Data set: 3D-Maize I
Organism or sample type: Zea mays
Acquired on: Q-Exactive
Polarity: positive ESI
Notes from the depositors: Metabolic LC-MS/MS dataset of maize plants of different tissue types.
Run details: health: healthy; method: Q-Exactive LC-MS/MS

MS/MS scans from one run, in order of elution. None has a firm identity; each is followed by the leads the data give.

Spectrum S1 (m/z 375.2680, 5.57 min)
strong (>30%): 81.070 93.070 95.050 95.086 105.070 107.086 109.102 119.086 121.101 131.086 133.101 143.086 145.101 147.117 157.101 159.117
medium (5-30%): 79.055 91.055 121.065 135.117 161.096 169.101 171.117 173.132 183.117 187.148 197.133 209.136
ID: Best ion formula, uncertain: C27H35O+. Confidence 0.74.
Candidates, with the chance of each: 3-hydroxy-10'-apo-alpha-carotenal, CC(C=CC=O)=CC=CC=C(C)C=CC=C(C)C=CC1C(C)=CC(O)CC1(C)C as [M+H-H2O]+, p=0.13; CC(C=CC=O)=CC=CC=C(C)C=CC=C(C)C=CC1C(C)=CC=CC1(C)C as [M+H]+ (in silico), p=0.09; something else, p=0.78
Peak formulas, by exact mass: 79.055 C6H7+; 81.070 C6H9+; 91.055 C7H7+; 93.070 C7H9+; 95.050 C6H7O+; 95.086 C7H11+; 105.070 C8H9+; 107.086 C8H11+; 109.102 C8H13+; 119.086 C9H11+; 121.065 C8H9O+; 131.086 C10H11+; 133.101 C10H13+; 135.117 C10H15+; 143.086 C11H11+; 145.101 C11H13+; 147.117 C11H15+; 157.101 C12H13+; 159.117 C12H15+; 161.096 C11H13O+; 169.101 C13H13+; 171.117 C13H15+; 173.132 C13H17+; 183.117 C14H15+; 187.148 C14H19+; 197.133 C15H17+

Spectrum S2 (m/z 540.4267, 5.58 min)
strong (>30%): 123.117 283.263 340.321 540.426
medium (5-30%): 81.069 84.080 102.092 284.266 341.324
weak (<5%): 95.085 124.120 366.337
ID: Likely formula C31H57NO6 ([M+H]+, ion C31H58NO6+). Confidence 0.81.
Candidates for C31H57NO6 [M+H]+, with the chance of each: CCCCCCCCCCCCCCCC(=O)OCCN1C(C)(C)CC(OC(=O)CCC(=O)O)CC1(C)C (in silico), p=0.23; something else, p=0.77
Peak formulas, by exact mass: 81.069 C6H9+; 84.080 C5H10N+; 102.092 C5H12NO+; 123.117 C9H15+; 283.263 C18H35O2+; 340.321 C21H42NO2+; 540.426 precursor

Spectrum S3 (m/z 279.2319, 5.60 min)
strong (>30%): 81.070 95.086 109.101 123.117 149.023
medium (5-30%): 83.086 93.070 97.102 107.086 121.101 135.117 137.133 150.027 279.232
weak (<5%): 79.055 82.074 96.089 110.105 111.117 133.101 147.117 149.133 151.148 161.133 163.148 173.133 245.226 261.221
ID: Ion formula C18H31O2+; adduct and structure open. Confidence 1.00.
Peak formulas, by exact mass: 81.070 C6H9+; 83.086 C6H11+; 93.070 C7H9+; 95.086 C7H11+; 97.102 C7H13+; 107.086 C8H11+; 109.101 C8H13+; 123.117 C9H15+; 133.101 C10H13+; 135.117 C10H15+; 137.133 C10H17+; 147.117 C11H15+; 149.133 C11H17+; 261.221 C18H29O+ (H2O lost); 279.232 precursor

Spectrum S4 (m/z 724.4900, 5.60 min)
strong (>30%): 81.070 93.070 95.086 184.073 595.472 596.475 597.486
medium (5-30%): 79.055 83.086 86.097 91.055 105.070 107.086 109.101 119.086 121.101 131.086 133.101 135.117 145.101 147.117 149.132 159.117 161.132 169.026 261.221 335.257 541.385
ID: Best ion formula, uncertain: C40H71NO8P+.
Peak formulas, by exact mass: 79.055 C6H7+; 81.070 C6H9+; 83.086 C6H11+; 86.097 C5H12N+; 91.055 C7H7+; 93.070 C7H9+; 95.086 C7H11+; 105.070 C8H9+; 107.086 C8H11+; 109.101 C8H13+; 119.086 C9H11+; 131.086 C10H11+; 133.101 C10H13+; 135.117 C10H15+; 145.101 C11H13+; 147.117 C11H15+; 149.132 C11H17+; 159.117 C12H15+; 161.132 C12H17+; 169.026 C4H10O5P+; 184.073 C5H15NO4P+; 261.221 C18H29O+; 335.257 C21H35O3+; 541.385 C27H58O8P+; 597.486 C39H65O4+

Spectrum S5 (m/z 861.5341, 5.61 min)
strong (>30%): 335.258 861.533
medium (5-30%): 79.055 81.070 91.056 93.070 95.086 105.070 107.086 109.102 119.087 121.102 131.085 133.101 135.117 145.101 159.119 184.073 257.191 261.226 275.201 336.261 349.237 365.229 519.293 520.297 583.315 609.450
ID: Small ions: 145.101 C11H13+, 135.117 C10H15+, 133.101 C10H13+, 131.085 C10H11+, 109.102 C8H13+, 107.086 C8H11+, 105.070 C8H9+, 95.086 C7H11+, 93.070 C7H9+, 81.070 C6H9+, 79.055 C6H7+.

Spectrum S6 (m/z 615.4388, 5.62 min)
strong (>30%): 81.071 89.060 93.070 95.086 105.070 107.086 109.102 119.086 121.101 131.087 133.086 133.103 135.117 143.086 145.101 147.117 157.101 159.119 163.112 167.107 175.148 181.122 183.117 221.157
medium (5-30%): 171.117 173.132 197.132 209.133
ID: Best ion formula, uncertain: C41H59O4+. Confidence 0.64.
Peak formulas, by exact mass: 93.070 C7H9+; 95.086 C7H11+; 105.070 C8H9+; 107.086 C8H11+; 109.102 C8H13+; 119.086 C9H11+; 135.117 C10H15+; 143.086 C11H11+; 145.101 C11H13+; 147.117 C11H15+; 157.101 C12H13+; 163.112 C11H15O+; 167.107 C10H15O2+; 171.117 C13H15+; 173.132 C13H17+; 175.148 C13H19+; 181.122 C11H17O2+; 183.117 C14H15+; 197.132 C15H17+; 209.133 C16H17+

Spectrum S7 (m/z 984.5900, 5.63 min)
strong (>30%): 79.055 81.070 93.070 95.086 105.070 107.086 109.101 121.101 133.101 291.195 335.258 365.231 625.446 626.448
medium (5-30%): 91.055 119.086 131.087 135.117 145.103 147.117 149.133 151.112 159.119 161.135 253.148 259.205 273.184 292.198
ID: Small ions: 151.112 C10H15O+, 149.133 C11H17+, 147.117 C11H15+, 135.117 C10H15+, 133.101 C10H13+, 119.086 C9H11+, 109.101 C8H13+, 107.086 C8H11+, 105.070 C8H9+, 95.086 C7H11+, 93.070 C7H9+, 91.055 C7H7+, 81.070 C6H9+, 79.055 C6H7+.

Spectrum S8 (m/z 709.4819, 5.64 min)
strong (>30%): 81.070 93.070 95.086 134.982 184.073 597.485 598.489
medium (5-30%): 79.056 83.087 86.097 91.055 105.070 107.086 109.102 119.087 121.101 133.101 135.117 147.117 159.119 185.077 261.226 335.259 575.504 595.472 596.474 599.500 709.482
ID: Small ions: 147.117 C11H15+, 135.117 C10H15+, 133.101 C10H13+, 109.102 C8H13+, 107.086 C8H11+, 105.070 C8H9+, 95.086 C7H11+, 93.070 C7H9+, 91.055 C7H7+, 86.097 C5H12N+, 81.070 C6H9+.

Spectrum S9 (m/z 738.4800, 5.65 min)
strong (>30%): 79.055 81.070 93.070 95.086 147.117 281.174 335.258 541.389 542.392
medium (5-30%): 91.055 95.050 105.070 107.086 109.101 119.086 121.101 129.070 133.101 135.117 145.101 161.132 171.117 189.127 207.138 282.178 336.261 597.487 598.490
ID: Best ion formula, uncertain: C40H68NO11+. Another ion of the same compound would help confirm this. Confidence 0.65.
Peak formulas, by exact mass: 79.055 C6H7+; 81.070 C6H9+; 91.055 C7H7+; 93.070 C7H9+; 95.050 C6H7O+; 95.086 C7H11+; 105.070 C8H9+; 107.086 C8H11+; 109.101 C8H13+; 119.086 C9H11+; 129.070 C10H9+; 133.101 C10H13+; 135.117 C10H15+; 145.101 C11H13+; 147.117 C11H15+; 161.132 C12H17+; 171.117 C13H15+; 189.127 C13H17O+; 207.138 C13H19O2+; 281.174 C16H25O4+; 335.258 C21H35O3+; 541.389 C34H53O5+; 597.487 C39H65O4+

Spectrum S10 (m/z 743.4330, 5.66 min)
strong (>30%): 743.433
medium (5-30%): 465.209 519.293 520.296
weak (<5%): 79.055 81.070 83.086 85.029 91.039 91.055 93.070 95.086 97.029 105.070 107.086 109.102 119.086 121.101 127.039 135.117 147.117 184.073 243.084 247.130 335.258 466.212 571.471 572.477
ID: Best ion formula, uncertain: C40H64NaO11+. This scan alone may not settle the call. Confidence 0.71.
Peak formulas, by exact mass: 79.055 C6H7+; 81.070 C6H9+; 83.086 C6H11+; 85.029 C4H5O2+; 91.039 C3H7O3+; 91.055 C7H7+; 93.070 C7H9+; 95.086 C7H11+; 97.029 C5H5O2+; 105.070 C8H9+; 107.086 C8H11+; 109.102 C8H13+; 119.086 C9H11+; 127.039 C6H7O3+; 135.117 C10H15+; 147.117 C11H15+; 184.073 C9H12O4+•; 243.084 C9H16NaO6+; 247.130 C13H20NaO3+; 465.209 C22H34NaO9+; 519.293 C27H44NaO8+; 743.433 precursor

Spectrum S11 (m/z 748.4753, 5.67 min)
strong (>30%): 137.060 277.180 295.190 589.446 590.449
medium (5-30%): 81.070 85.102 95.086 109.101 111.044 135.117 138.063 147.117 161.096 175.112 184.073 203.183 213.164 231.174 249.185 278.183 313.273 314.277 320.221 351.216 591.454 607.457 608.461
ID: Mass differences fit C2H8NO4P to 607.457. Small ions: 147.117 C11H15+, 135.117 C10H15+, 111.044 C6H7O2+, 109.101 C8H13+, 95.086 C7H11+, 85.102 C6H13+, 81.070 C6H9+.

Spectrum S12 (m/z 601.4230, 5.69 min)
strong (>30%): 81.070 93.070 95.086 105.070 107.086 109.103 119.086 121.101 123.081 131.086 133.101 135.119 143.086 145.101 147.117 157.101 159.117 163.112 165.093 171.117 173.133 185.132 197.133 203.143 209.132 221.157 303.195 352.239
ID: Ion formula C40H57O4+; adduct and structure open. Confidence 0.98.
Peak formulas, by exact mass: 81.070 C6H9+; 93.070 C7H9+; 95.086 C7H11+; 105.070 C8H9+; 107.086 C8H11+; 119.086 C9H11+; 123.081 C8H11O+; 131.086 C10H11+; 133.101 C10H13+; 143.086 C11H11+; 145.101 C11H13+; 147.117 C11H15+; 157.101 C12H13+; 159.117 C12H15+; 163.112 C11H15O+; 171.117 C13H15+; 173.133 C13H17+; 185.132 C14H17+; 197.133 C15H17+; 203.143 C14H19O+; 209.132 C16H17+; 303.195 C19H27O3+; 352.239 C24H32O2+•

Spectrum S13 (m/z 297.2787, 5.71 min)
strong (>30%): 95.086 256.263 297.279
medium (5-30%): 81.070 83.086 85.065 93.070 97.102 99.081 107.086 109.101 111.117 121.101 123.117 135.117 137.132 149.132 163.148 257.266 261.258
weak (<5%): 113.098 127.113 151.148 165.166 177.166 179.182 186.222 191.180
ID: Likely formula C19H36O2 ([M+H]+, ion C19H37O2+). Confidence 0.83.
Peak formulas, by exact mass: 81.070 C6H9+; 83.086 C6H11+; 85.065 C5H9O+; 93.070 C7H9+; 95.086 C7H11+; 97.102 C7H13+; 99.081 C6H11O+; 107.086 C8H11+; 109.101 C8H13+; 111.117 C8H15+; 123.117 C9H15+; 135.117 C10H15+; 137.132 C10H17+; 149.132 C11H17+; 151.148 C11H19+; 163.148 C12H19+; 261.258 C19H33+ (2 H2O lost); 297.279 precursor

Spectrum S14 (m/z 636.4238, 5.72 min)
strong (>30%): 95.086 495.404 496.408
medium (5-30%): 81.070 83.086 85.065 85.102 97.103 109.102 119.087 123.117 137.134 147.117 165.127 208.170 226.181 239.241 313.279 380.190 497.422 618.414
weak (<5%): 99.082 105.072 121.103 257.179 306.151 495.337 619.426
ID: Tentatively the lipid PE 27:1;O (C32H62NO9P, [M+H]+). Confidence 0.70.
Peak formulas, by exact mass: 81.070 C6H9+; 83.086 C6H11+; 85.065 C5H9O+; 85.102 C6H13+; 95.086 C7H11+; 109.102 C8H13+; 123.117 C9H15+; 147.117 C11H15+; 165.127 C11H17O+; 208.170 C13H22NO+; 226.181 C13H24NO2+; 495.404 C30H55O5+; 497.422 C30H57O5+; 618.414 C32H61NO8P+ (H2O lost)

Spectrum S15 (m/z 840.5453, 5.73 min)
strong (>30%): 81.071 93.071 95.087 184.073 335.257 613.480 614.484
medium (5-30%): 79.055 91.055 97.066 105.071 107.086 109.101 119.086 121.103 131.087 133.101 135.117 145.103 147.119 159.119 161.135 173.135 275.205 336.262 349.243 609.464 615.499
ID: Small ions: 135.117 C10H15+, 133.101 C10H13+, 119.086 C9H11+, 109.101 C8H13+, 107.086 C8H11+, 91.055 C7H7+, 81.071 C6H9+, 79.055 C6H7+.

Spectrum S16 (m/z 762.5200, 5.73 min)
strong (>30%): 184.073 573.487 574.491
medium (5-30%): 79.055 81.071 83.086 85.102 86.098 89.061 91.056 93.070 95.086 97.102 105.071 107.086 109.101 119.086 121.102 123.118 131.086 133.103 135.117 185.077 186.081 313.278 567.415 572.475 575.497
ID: Small ions: 135.117 C10H15+, 131.086 C10H11+, 119.086 C9H11+, 109.101 C8H13+, 107.086 C8H11+, 97.102 C7H13+, 95.086 C7H11+, 93.070 C7H9+, 85.102 C6H13+, 83.086 C6H11+, 81.071 C6H9+, 79.055 C6H7+.

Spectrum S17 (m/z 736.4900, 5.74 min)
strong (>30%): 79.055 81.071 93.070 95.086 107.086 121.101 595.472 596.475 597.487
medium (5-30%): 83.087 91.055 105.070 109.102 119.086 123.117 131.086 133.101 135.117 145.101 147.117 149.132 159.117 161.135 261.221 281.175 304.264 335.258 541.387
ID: Likely the lipid PE 34:3 (C39H72NO8P, [M+Na]+). Another ion of the same compound would help confirm this. Confidence 0.88.
Peak formulas, by exact mass: 79.055 C6H7+; 81.071 C6H9+; 91.055 C7H7+; 93.070 C7H9+; 95.086 C7H11+; 105.070 C8H9+; 107.086 C8H11+; 109.102 C8H13+; 119.086 C9H11+; 123.117 C9H15+; 131.086 C10H11+; 133.101 C10H13+; 135.117 C10H15+; 145.101 C11H13+; 147.117 C11H15+; 149.132 C11H17+; 159.117 C12H15+; 261.221 C18H29O+; 281.175 C16H25O4+; 304.264 C20H34NO+; 335.258 C21H35O3+

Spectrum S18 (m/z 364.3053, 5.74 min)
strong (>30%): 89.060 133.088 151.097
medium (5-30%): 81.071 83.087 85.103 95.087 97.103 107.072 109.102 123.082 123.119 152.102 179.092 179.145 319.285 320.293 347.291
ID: Mass differences fit CH3NO to 319.285. Small ions: 109.102 C8H13+, 89.060 C4H9O2+.

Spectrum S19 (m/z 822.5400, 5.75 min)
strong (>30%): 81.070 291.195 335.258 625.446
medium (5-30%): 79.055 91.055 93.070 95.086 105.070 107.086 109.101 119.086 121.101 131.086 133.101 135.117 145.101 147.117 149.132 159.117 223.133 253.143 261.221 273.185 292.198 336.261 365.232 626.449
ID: Likely formula C45H72O12 ([M+NH4]+, ion C45H76NO12+). Confidence 0.75.
Peak formulas, by exact mass: 79.055 C6H7+; 81.070 C6H9+; 91.055 C7H7+; 93.070 C7H9+; 95.086 C7H11+; 105.070 C8H9+; 107.086 C8H11+; 109.101 C8H13+; 119.086 C9H11+; 131.086 C10H11+; 133.101 C10H13+; 135.117 C10H15+; 145.101 C11H13+; 147.117 C11H15+; 149.132 C11H17+; 159.117 C12H15+; 223.133 C13H19O3+; 253.143 C14H21O4+; 261.221 C18H29O+; 273.185 C18H25O2+; 291.195 C18H27O3+; 335.258 C21H35O3+; 365.232 C21H33O5+; 625.446 C39H61O6+; 626.449 C31H64NO11+
